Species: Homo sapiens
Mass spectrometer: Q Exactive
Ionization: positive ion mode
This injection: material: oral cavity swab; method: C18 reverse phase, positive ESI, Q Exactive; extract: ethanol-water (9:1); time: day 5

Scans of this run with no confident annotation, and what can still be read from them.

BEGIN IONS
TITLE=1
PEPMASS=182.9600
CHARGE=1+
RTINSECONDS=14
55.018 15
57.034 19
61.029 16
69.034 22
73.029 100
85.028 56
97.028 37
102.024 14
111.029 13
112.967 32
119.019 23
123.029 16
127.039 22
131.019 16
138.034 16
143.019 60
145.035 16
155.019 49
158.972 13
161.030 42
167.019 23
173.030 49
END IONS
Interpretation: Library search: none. No confident formula.

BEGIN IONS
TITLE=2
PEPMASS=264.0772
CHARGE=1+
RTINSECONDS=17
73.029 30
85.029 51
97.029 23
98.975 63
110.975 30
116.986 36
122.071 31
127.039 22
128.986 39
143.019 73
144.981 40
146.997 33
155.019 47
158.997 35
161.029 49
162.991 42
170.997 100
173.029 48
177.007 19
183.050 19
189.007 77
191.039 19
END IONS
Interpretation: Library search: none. No confident formula. By mass alone: 85.029 C4H5O2+, 73.029 C3H5O2+.

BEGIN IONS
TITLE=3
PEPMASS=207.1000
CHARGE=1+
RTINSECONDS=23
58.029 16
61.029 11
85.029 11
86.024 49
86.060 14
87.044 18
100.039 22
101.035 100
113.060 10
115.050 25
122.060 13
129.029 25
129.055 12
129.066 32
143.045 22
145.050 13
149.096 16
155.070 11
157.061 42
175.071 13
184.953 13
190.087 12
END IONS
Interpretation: Tentative composition C10H16NaO3+. This ion alone may not settle the call. Much of the strong signal is not assigned to this ion.
